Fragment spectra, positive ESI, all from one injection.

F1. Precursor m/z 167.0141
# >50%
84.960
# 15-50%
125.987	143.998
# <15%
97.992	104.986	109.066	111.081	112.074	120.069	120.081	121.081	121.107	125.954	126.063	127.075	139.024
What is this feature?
Likely manganese adduct ion: MnC6H10NO+. Elutes at 4.0 min.

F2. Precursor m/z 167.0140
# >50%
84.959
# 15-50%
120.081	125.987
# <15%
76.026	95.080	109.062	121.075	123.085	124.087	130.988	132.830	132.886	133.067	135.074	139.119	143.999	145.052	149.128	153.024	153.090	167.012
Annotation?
Likely inorganic or metal-containing ion. This scan alone may not settle the call. Elutes at 4.0 min.

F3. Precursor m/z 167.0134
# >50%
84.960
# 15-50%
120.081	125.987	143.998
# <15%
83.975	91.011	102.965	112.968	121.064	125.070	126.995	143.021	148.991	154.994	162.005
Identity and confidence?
Likely inorganic or metal-containing ion. Elutes at 4.0 min.

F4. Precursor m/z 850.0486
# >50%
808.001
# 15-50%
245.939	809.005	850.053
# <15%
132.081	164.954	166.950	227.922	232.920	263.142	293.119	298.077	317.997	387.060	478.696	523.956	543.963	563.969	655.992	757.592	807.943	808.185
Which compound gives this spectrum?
Losses from the precursor: C3H6 to 808.001. Low-mass fragments fit 132.081 C9H10N+. Formula: undetermined. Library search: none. Elutes at 4.1 min.

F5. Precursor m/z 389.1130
# >50%
223.064	225.041 [C13H7NO3+•]
# 15-50%
115.056 [C6H8FO+]	133.013 [C5H2F3N+•]	139.008	191.002	207.033	208.034	209.016	224.060 [C10H9FN2O3+•]	227.030	281.066	299.066 [C13H10F3N2O3+ (loss of C7H6)]	301.034 [C16H6F3NO2+•]
# <15%
115.088 [C5H11N2O+]	167.052 [C6H9F2O3+]	226.041	238.084 [C13H11F3N+]	266.057 [C14H9F3O2+•]	280.076 [C17H11FNO2+]	328.270	351.111
Best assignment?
Ion formula probably C20H16F3N2O3+. This scan alone may not settle the call. Elutes at 4.1 min.

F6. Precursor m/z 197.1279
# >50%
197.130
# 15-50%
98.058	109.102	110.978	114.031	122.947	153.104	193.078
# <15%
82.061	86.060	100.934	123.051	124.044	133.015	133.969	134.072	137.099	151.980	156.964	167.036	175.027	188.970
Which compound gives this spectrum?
Ion formula probably C10H17N2O2+. This scan alone may not settle the call. Much of the strong signal is not assigned to this ion. Elutes at 4.2 min.

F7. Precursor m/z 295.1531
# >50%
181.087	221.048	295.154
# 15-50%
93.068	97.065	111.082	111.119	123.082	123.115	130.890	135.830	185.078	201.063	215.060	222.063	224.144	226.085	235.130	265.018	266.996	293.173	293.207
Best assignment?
Ion formula probably C16H23O5+. This spectrum alone may not be enough to confirm it. Much of the strong signal is not assigned to this ion. Elutes at 4.3 min.

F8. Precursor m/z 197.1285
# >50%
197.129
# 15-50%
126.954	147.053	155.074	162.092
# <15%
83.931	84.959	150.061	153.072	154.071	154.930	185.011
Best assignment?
Ion formula probably C10H17N2O2+. This scan alone may not settle the call. Elutes at 4.3 min.

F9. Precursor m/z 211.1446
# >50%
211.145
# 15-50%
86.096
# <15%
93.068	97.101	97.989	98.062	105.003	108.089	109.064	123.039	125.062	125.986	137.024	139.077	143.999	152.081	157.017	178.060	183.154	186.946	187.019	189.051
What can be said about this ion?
Ion C11H19N2O2+, likely [M+H]+ of C11H18N2O2; structure open. Elutes at 4.4 min.

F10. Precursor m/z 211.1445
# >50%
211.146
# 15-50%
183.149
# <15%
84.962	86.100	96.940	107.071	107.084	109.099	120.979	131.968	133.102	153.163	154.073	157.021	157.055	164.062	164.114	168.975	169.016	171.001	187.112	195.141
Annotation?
The ion is C11H19N2O2+. Elutes at 4.4 min.

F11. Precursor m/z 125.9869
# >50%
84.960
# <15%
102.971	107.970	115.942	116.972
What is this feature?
Likely calcium adduct ion: CaC3H4NO2+. This scan alone may not settle the call. Elutes at 4.4 min.

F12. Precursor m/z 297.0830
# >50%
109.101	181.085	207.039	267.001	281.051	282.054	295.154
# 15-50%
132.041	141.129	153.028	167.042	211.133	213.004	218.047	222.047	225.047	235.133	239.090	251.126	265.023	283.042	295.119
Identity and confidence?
Likely siloxane background ion. This scan alone may not settle the call. Elutes at 4.5 min.

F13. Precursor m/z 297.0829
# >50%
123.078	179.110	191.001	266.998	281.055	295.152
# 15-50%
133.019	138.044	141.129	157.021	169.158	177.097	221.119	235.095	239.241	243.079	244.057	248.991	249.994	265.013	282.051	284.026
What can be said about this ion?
Likely siloxane background ion. This scan alone may not settle the call. Elutes at 4.5 min.

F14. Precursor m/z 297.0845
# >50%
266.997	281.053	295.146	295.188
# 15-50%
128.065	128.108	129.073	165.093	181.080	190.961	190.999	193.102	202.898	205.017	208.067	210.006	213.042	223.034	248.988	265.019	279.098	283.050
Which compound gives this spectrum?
Likely siloxane background ion. This scan alone may not settle the call. Elutes at 4.5 min.

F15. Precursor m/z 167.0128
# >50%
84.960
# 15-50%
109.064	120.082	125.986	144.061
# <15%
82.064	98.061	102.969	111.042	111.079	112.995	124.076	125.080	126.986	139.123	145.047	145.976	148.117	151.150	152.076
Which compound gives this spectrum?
Likely inorganic or metal-containing ion. This scan alone may not settle the call. Elutes at 4.6 min.

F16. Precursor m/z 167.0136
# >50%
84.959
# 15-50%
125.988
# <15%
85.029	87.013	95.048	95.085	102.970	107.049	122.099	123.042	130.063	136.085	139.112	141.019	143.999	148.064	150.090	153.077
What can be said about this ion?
Likely inorganic or metal-containing ion. Elutes at 4.6 min.

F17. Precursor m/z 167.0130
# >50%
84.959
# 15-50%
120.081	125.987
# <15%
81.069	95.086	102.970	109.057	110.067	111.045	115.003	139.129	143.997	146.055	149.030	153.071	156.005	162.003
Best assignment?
Likely inorganic or metal-containing ion. Elutes at 4.7 min.

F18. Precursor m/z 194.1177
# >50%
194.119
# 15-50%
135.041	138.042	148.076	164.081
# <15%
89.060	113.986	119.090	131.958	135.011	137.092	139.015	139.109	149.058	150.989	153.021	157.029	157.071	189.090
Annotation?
Ion C11H16NO2+, likely [M+H]+ of C11H15NO2; structure open. Elutes at 4.7 min.

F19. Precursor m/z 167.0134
# >50%
84.960 [CH3Cl2+ (loss of C4H6N2)]
# 15-50%
120.081	125.989
# <15%
103.053	109.065	111.080	123.043	125.081	131.099	142.973	144.001	145.046	148.049	149.103	150.099	150.936	151.116
Annotation?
Ion formula probably C5H9Cl2N2+. This ion alone may not settle the call. Elutes at 4.8 min.

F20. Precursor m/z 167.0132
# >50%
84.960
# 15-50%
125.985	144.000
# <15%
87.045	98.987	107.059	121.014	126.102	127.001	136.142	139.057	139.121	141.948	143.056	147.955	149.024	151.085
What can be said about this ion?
Likely calcium adduct ion: CaC5H7N2O2+. This scan alone may not settle the call. Elutes at 4.8 min.

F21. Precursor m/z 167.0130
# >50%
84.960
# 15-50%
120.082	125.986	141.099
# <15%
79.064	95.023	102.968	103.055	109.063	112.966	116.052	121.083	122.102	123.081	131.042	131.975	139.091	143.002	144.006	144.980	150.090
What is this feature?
Likely calcium adduct ion: CaC5H7N2O2+. This scan alone may not settle the call. Elutes at 4.9 min.

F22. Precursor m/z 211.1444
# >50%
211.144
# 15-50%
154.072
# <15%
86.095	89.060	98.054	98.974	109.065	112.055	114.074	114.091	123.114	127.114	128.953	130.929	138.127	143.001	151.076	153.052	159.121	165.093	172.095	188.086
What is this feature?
Ion formula probably C11H19N2O2+. Elutes at 4.9 min.

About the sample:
MS platform: maXis
Sample metadata: method: maXis; run type: blank
Study: UCSF E lenta cultures of 30 isolates
Tags: culture
Accession: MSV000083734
